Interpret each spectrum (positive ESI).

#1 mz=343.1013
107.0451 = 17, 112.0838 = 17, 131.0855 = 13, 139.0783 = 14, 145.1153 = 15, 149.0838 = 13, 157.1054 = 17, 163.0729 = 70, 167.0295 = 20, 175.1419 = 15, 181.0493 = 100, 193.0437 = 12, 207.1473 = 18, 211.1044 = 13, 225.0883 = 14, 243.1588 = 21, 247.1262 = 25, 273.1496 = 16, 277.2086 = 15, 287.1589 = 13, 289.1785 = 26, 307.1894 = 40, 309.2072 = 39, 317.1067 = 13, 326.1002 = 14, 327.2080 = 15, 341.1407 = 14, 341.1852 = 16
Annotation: Neutral losses: C6H10O5 to 181.0493. Small ions: 131.0855 C10H11+. RT = 225 s

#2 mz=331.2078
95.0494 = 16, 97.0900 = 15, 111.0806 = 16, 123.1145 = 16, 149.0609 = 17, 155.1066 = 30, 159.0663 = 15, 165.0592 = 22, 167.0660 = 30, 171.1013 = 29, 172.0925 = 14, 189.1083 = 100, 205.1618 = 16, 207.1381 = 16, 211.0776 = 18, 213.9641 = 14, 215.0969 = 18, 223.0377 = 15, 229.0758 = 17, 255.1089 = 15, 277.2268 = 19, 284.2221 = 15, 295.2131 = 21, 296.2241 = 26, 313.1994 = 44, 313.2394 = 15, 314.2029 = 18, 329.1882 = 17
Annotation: No confident match or formula. RT = 284 s

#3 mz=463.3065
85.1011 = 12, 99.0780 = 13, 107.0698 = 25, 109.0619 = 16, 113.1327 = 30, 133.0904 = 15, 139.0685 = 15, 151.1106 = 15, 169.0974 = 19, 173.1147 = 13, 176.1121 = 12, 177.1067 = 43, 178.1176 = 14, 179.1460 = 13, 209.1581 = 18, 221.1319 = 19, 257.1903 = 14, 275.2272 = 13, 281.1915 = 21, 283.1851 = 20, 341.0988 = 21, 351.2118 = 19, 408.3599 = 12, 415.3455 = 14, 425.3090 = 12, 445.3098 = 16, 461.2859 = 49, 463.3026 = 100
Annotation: Small ions: 113.1327 C8H17+, 107.0698 C4H11O3+, 85.1011 C6H13+. RT = 391 s

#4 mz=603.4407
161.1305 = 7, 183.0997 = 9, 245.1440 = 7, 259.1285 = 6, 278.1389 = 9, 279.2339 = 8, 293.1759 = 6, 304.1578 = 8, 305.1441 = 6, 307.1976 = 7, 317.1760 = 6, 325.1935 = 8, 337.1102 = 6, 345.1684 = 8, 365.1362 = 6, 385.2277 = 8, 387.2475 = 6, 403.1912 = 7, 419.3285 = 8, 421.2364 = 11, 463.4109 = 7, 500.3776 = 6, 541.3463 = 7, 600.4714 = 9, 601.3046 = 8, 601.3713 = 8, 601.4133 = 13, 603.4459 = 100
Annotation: The ion is C31H64NaO9+. This ion alone may not settle the call. RT = 462 s

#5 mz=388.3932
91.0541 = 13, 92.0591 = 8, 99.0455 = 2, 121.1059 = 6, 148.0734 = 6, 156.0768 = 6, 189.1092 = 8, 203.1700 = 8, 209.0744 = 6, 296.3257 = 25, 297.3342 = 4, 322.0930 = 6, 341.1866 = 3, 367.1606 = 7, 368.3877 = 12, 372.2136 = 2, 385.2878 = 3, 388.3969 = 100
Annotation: Neutral losses: HF to 368.3877. Small ions: 91.0541 C7H7+. RT = 487 s

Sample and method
Organism or sample type: Homo sapiens
MS platform: maXis
Preparation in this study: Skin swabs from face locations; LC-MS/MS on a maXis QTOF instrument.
Sample: time: day 1, 0 hours after first use; material: facial skin swab; treatment: Colgate facial cleanser
Dataset: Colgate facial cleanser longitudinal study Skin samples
Tags: Facial cleanser, skin, temporal
Accession: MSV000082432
